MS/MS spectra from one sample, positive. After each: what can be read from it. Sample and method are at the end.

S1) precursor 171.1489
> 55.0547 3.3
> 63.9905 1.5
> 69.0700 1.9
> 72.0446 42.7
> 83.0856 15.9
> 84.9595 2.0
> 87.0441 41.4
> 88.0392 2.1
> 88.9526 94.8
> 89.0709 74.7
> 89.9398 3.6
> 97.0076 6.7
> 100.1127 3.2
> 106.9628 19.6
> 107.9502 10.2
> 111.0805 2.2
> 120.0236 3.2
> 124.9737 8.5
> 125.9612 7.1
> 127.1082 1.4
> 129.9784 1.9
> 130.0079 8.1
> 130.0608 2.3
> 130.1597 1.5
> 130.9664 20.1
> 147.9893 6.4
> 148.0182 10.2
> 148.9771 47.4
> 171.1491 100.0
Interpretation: C9H19N2O+; most likely C9H18N2O as [M+H]+. No structure assigned. Some main peaks are unassigned, so the spectrum may be mixed. Eluted at 278 s.

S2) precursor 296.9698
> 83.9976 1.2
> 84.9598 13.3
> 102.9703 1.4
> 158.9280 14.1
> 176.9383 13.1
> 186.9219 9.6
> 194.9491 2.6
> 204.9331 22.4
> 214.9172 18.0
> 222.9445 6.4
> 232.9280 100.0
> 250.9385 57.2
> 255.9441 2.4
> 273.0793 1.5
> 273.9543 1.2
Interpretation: Likely inorganic or metal-containing ion. Confidence 0.80. Eluted at 262 s.

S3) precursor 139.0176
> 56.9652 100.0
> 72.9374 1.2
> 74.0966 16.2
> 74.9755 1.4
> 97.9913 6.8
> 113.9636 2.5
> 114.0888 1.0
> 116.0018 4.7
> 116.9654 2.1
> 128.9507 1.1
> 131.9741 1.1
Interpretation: Likely inorganic or metal-containing ion. Confidence 0.80. Eluted at 267 s.

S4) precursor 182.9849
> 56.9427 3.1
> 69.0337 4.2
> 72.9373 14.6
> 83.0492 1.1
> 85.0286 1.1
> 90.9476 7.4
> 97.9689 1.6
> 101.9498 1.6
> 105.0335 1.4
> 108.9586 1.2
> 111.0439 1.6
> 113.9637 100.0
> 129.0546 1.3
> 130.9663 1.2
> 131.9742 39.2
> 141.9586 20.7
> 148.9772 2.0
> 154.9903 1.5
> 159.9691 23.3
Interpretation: Likely inorganic or metal-containing ion. Confidence 0.80. Eluted at 262 s.

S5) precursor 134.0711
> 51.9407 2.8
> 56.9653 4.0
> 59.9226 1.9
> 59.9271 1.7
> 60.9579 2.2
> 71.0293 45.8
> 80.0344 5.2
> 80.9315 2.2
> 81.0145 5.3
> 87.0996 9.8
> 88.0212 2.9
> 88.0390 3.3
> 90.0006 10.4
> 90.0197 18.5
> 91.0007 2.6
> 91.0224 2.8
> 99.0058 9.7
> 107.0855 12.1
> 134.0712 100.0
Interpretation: No confident formula. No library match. Eluted at 276 s.

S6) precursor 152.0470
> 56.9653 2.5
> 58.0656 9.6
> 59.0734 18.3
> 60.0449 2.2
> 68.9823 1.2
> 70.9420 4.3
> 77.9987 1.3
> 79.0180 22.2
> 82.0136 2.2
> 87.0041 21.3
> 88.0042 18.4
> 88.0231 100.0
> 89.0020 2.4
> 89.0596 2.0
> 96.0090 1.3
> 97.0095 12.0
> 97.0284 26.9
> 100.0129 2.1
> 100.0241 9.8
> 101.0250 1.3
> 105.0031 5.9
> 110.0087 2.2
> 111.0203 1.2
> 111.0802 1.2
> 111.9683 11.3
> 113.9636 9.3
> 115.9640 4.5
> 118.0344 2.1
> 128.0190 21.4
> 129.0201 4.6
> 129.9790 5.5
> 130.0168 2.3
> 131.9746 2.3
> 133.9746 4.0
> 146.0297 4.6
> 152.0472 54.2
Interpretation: Fragments with one fitting formula: 97.0284 C5H5O2+, 79.0180 C5H3O+, 58.0656 C3H8N+. No confident formula. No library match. Eluted at 277 s.

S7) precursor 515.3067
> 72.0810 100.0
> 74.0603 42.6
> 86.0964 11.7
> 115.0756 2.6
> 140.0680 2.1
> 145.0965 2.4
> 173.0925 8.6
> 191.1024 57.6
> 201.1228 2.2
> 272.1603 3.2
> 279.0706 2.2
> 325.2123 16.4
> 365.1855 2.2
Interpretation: Fragments with one fitting formula: 173.0925 C7H13N2O3+, 86.0964 C5H12N+, 74.0603 C3H8NO+, 72.0810 C4H10N+. Candidate ion formulas, none certain: C24H43N4O8+ (score 0.23, explains 93%). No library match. Eluted at 269 s.

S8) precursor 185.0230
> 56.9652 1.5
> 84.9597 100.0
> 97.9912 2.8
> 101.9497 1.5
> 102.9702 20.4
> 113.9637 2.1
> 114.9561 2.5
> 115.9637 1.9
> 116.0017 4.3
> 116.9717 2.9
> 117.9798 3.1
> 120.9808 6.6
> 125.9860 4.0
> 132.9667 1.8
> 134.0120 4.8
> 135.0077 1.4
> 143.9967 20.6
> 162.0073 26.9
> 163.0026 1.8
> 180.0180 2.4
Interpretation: Reads as calcium adduct ion (CaC5H9N2O3+). Confidence 0.93. Eluted at 274 s.

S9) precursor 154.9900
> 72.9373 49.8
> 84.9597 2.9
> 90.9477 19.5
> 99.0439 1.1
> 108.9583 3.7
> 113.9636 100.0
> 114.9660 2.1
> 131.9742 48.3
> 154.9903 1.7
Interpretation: Likely inorganic or metal-containing ion. Confidence 0.80. Eluted at 263 s.

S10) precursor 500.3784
> 57.0341 4.8 <C3H5O+>
> 59.0496 100.0 <C3H7O+>
> 99.0806 1.1
> 101.0961 1.2
> 115.0755 4.8 <C6H11O2+>
> 117.0909 36.5 <C6H13O2+>
> 140.0683 1.5
> 175.1327 13.4 <C9H19O3+>
> 233.1749 5.8 <C12H25O4+>
> 306.8290 1.0
> 329.6662 1.0
> 447.3473 1.7
Interpretation: Likely PPG (8), CC(O)COC(C)COC(C)COC(C)COC(C)COC(C)COC(C)COC(C)CO (C24H50O9, [M+NH4]+). Confidence 0.72. Eluted at 276 s.
Ranked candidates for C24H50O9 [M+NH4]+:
PPG (8), CC(O)COC(C)COC(C)COC(C)COC(C)COC(C)COC(C)COC(C)CO 0.72
CC(O)COC(C)COC(C)COC(C)COCC(C)OCC(C)OCC(C)OCC(C)O 0.06
something else 0.22

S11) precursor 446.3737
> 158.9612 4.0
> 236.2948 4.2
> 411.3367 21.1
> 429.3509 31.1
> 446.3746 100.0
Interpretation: Composition C27H48N3O2+; not identified further. A better scan would help confirm this. Eluted at 275 s.

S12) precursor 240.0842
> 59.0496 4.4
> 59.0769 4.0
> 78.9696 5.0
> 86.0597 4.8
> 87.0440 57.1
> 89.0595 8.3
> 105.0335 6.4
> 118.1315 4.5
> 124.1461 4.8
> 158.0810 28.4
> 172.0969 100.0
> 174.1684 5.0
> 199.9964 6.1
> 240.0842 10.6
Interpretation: Fragments with one fitting formula: 172.0969 C8H14NO3+, 158.0810 C7H12NO3+, 89.0595 C4H9O2+, 87.0440 C4H7O2+. Candidate ion formulas, none certain: C9H15NNaO5+ (score 0.24, explains 71%). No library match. Eluted at 262 s.

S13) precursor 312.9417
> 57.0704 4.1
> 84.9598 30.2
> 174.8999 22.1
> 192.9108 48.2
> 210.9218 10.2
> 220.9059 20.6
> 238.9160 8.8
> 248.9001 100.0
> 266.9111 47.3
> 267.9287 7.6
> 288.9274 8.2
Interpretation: Likely inorganic or metal-containing ion. Confidence 0.80. Eluted at 269 s.

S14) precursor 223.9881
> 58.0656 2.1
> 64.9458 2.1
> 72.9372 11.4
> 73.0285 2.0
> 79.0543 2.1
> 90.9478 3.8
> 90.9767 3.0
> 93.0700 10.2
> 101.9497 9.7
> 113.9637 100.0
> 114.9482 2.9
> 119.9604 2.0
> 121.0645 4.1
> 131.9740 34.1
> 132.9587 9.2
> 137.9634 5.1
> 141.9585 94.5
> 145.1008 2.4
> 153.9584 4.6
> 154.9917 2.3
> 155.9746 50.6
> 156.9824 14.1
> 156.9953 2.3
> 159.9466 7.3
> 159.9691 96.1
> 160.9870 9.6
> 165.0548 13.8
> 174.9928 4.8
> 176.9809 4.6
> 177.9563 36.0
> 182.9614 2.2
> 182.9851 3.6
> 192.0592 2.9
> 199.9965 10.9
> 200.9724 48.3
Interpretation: Likely inorganic or metal-containing ion. Confidence 0.80. Eluted at 264 s.

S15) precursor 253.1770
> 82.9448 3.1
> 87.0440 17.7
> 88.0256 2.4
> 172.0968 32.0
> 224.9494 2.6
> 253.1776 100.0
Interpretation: Fragments with one fitting formula: 87.0440 C4H7O2+. No confident formula. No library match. Eluted at 272 s.

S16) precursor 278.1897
> 71.9659 2.3
> 80.9479 48.2
> 84.0808 11.7 <C5H10N+ loss of C15H14>
> 84.9968 2.3
> 87.0445 2.6
> 90.9767 4.3
> 91.0542 41.4 <C7H7+ loss of C13H17N>
> 91.8988 2.5
> 105.0697 32.5 <C8H9+ loss of C12H15N>
> 107.9666 4.0
> 117.0695 24.5 <C9H9+ loss of C11H15N>
> 141.0359 2.5
> 149.0236 13.1
> 155.0862 4.9 <C12H11+ loss of C8H13N>
> 172.0966 2.7
> 191.0853 18.9 <C15H11+ loss of C5H13N>
> 205.1019 4.2 <C16H13+ loss of C4H11N>
> 212.9450 2.7
> 213.9218 4.2
> 218.1100 3.3
> 233.1321 42.2 <C18H17+ loss of C2H7N>
> 275.8557 3.0
> 278.1900 100.0 <precursor>
Interpretation: Composition C20H24N+; not identified further. Class: Dibenzocycloheptenes. Confidence 1.00. Eluted at 260 s.

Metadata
Species named by the depositors: Homo sapiens
Mass spectrometer: Q Exactive
Study design: Commercial baby formula products were profiled by untargeted LC-MS/MS as part of a food metabolomics project. The design is a small set of different formula products plus a solvent blank, without replicates.
Preparation in this study: Thermo Q Exactive, C18 reversed-phase UHPLC, positive polarity data-dependent LC-MS/MS.
This injection: method: C18 RP-UHPLC, positive mode, Q Exactive; material: baby formula; product: Abbott Total Comfort
Project: FOOD Project - Baby Formula
Keywords: metabolomics, gnps, food, baby formula
